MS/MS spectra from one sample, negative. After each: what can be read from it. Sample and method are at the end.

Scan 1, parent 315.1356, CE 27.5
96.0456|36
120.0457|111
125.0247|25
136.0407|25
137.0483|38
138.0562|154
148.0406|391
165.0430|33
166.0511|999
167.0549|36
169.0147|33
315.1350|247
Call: Tentative formulas, best first: C17H19N2O4- (score 0.69, explains 80%). If right, neutral C17H20N2O4, [M-H]-. Under C17H19N2O4-: fragment formulas: 166.0511 C8H8NO3-, 148.0406 C8H6NO2-, 138.0562 C7H8NO2-, 120.0457 C7H6NO-. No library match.

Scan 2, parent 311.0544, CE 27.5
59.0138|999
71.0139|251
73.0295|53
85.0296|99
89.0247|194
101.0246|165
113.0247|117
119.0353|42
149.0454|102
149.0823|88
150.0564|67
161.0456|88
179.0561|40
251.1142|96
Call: Tentative composition C11H16ClO8-. Confidence 0.63.
Fragment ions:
m/z 59.0138 C2H3O2-
m/z 71.0139 C3H3O2-
m/z 73.0295 C3H5O2-
m/z 85.0296 C4H5O2-
m/z 89.0247 C3H5O3-
m/z 101.0246 C4H5O3-
m/z 113.0247 C5H5O3-
m/z 119.0353 C4H7O4-
m/z 149.0454 C5H9O5-
m/z 149.0823 C6H13O4-
m/z 161.0456 C6H9O5-
m/z 179.0561 C6H11O6-
Possible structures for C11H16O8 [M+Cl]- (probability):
Ranunculin, O=C1C=CC(COC2OC(CO)C(O)C(O)C2O)O1: 0.38
something else: 0.62

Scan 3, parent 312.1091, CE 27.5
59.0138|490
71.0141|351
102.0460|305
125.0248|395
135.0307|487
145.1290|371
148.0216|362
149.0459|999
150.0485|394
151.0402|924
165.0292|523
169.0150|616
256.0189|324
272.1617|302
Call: Tentative composition C14H18NO7-. Confidence 0.73.
Fragment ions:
m/z 59.0138 C2H3O2-
m/z 71.0141 C3H3O2-
m/z 125.0248 C6H5O3-
m/z 135.0307 C4H7O5-
m/z 149.0459 C5H9O5-
m/z 151.0402 C8H7O3-
m/z 169.0150 C7H5O5-

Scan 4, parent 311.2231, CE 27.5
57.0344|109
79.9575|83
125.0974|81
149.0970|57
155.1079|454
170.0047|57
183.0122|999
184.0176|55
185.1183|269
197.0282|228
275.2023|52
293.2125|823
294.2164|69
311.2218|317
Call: Composition C18H31O4-; not identified further. Class: Fatty Acyls. Confidence 1.00.
Fragment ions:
m/z 57.0344 C3H5O-
m/z 125.0974 C8H13O-
m/z 149.0970 C10H13O-
m/z 155.1079 C9H15O2-
m/z 185.1183 C10H17O3-
m/z 275.2023 C18H27O2- loss of 2 H2O
m/z 293.2125 C18H29O3- loss of H2O
m/z 311.2218 C18H31O4- precursor

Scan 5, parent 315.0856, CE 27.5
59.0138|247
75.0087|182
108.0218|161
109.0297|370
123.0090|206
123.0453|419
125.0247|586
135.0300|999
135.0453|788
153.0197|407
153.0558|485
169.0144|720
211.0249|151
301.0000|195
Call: Tentative formulas, best first: C10H20O9P- (score 0.55, explains 89%). Under C10H20O9P-: main product ions: 211.0249 C9H7O6-, 169.0144 C7H5O5-, 153.0558 C8H9O3-, 153.0197 C7H5O4-, 135.0453 C8H7O2-, 135.0300 C4H7O5-, 125.0247 C6H5O3-, 123.0453 C7H7O2-, 109.0297 C6H5O2-, 75.0087 C2H3O3-, 59.0138 C2H3O2-. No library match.

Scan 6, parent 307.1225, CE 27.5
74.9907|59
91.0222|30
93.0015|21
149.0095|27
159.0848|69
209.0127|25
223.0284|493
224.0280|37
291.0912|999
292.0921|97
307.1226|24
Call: Tentative formulas, best first: C13H23O6S- (score 0.79, explains 83%). Under C13H23O6S-: peaks explained: 291.0912 C12H19O6S-, 223.0284 C7H11O6S-, 159.0848 C8H15OS-, 74.9907 C2H3OS-. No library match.

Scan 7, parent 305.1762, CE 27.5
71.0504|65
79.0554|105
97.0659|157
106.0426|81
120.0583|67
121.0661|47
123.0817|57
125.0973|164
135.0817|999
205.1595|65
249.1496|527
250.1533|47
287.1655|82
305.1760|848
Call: A weak lead: FA 18:5;O2, C18H26O4, [M-H]-. Confidence 0.51.
Fragment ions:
m/z 71.0504 C4H7O-
m/z 79.0554 C6H7-
m/z 97.0659 C6H9O-
m/z 121.0661 C8H9O-
m/z 123.0817 C8H11O-
m/z 125.0973 C8H13O-
m/z 135.0817 C9H11O-
m/z 205.1595 C14H21O-
m/z 249.1496 C15H21O3- loss of C3H4O
m/z 287.1655 C18H23O3- loss of H2O
m/z 305.1760 C18H25O4- precursor

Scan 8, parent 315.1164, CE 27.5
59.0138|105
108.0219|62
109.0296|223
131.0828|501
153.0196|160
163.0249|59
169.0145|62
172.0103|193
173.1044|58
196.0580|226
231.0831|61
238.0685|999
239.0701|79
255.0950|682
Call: Neutral losses: C2H4O2 to 255.0950. Low-mass fragments fit 131.0828 C5H11N2O2-, 109.0296 C6H5O2-, 59.0138 C2H3O2-. No formula scored well. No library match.

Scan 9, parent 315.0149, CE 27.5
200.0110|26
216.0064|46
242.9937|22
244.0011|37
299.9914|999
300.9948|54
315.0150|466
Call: Tentatively 3-O-methylellagic acid, COc1c(O)cc2c(=O)oc3c(O)c(O)cc4c(=O)oc1c2c34 or a related isomer (C15H8O8, [M-H]-). Confidence 0.51.
Possible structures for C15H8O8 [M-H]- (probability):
3-O-methylellagic acid, COc1c(O)cc2c(=O)oc3c(O)c(O)cc4c(=O)oc1c2c34: 0.28
COc1cc2c(=O)oc3c(O)c(O)cc4c(=O)oc(c1O)c2c34: 0.11
COc1c(O)cc2oc(=O)c3cc(O)c(O)c4oc(=O)c1c2c43 (in silico): 0.07
something else: 0.54

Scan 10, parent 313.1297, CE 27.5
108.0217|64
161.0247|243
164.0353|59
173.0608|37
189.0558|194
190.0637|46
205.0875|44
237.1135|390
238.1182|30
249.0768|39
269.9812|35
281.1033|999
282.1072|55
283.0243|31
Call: Neutral losses: CH4O to 281.1033. Tentative formulas, best first: C15H21O7- (score 0.65, explains 65%). If right, neutral C15H22O7, [M-H]-. Under C15H21O7-: main product ions: 281.1033 C14H17O6-, 237.1135 C13H17O4-, 205.0875 C12H13O3-, 161.0247 C9H5O3-. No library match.

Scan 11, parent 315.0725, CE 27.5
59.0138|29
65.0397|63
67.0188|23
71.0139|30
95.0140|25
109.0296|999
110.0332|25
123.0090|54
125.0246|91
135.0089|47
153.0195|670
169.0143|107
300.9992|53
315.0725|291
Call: Tentatively 2,3-dihydroxybenzoic acid 3-O-glucoside, O=C(O)c1cccc(OC2OC(CO)C(O)C(O)C2O)c1O or a related isomer (C13H16O9, [M-H]-). Class: Organooxygen compounds. Confidence 0.51.
Fragment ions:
m/z 65.0397 C5H5-
m/z 109.0296 C6H5O2-
m/z 125.0246 C6H5O3-
m/z 153.0195 C7H5O4-
m/z 169.0143 C7H5O5-
m/z 315.0725 C13H15O9- precursor
Possible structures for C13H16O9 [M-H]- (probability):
2,3-dihydroxybenzoic acid 3-O-glucoside, O=C(O)c1cccc(OC2OC(CO)C(O)C(O)C2O)c1O: 0.18
Protocatechuic acid 3-glucoside, O=C(O)c1ccc(O)c(OC2OC(CO)C(O)C(O)C2O)c1: 0.09
Protocatechuic acid 4-O-beta-glucoside, O=C(O)c1ccc(OC2OC(CO)C(O)C(O)C2O)c(O)c1: 0.06
something else: 0.67

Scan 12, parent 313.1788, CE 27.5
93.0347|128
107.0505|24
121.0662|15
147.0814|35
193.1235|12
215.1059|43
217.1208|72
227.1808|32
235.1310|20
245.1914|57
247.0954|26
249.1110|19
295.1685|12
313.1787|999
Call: Low-mass fragments fit 121.0662 C8H9O-, 107.0505 C7H7O-, 93.0347 C6H5O-. Often a marker: 93.0347 (phenolate); isomers are possible. No formula scored well. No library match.

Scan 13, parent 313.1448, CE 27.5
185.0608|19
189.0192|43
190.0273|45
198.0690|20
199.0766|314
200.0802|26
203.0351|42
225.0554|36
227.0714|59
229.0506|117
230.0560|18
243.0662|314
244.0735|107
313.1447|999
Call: Tentatively 8-geranylesculetin, CC(C)=CCCC(C)=CCc1c(O)c(O)cc2ccc(=O)oc12 or a related isomer (C19H22O4, [M-H]-). Class: Prenol lipids. Confidence 0.51.
Fragment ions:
m/z 185.0608 C12H9O2-
m/z 190.0273 C10H6O4-•
m/z 199.0766 C13H11O2-
m/z 203.0351 C11H7O4-
m/z 225.0554 C14H9O3- loss of C5H12O
m/z 227.0714 C14H11O3- loss of C5H10O
m/z 229.0506 C13H9O4- loss of C6H12
m/z 243.0662 C14H11O4- loss of C5H10
m/z 244.0735 C14H12O4-•
m/z 313.1447 C19H21O4- precursor
Possible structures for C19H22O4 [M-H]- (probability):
8-geranylesculetin, CC(C)=CCCC(C)=CCc1c(O)c(O)cc2ccc(=O)oc12: 0.13
8-(3,7-dimethylocta-2,6-dienyl)-5,7-dihydroxychromen-2-one, CC(C)=CCCC(C)=CCc1c(O)cc(O)c2ccc(=O)oc12: 0.03
something else: 0.84

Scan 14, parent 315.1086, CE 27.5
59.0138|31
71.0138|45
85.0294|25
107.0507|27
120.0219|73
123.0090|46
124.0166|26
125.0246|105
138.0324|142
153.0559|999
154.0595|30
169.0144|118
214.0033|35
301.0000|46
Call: Tentatively taxicatin, COc1cc(OC)cc(OC2OC(CO)C(O)C(O)C2O)c1 or a related isomer (C14H20O8, [M-H]-). Confidence 0.51.
Fragment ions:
m/z 71.0138 C3H3O2-
m/z 125.0246 C6H5O3-
m/z 138.0324 C7H6O3-•
m/z 153.0559 C8H9O3-
m/z 169.0144 C7H5O5-
Possible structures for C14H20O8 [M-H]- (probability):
vanilloloside, COc1cc(CO)ccc1OC1OC(CO)C(O)C(O)C1O: 0.30
taxicatin, COc1cc(OC)cc(OC2OC(CO)C(O)C(O)C2O)c1: 0.04
something else: 0.66

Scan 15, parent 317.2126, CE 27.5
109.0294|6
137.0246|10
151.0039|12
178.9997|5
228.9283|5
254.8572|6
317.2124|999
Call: Tentative composition C20H29O3-.

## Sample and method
Source given for the study: Stachyurus yunnanensis
MS platform: Q Exactive
Project: Reference metabolome of Stachyurus yunnanensis, several tissues, redundant spectra removed
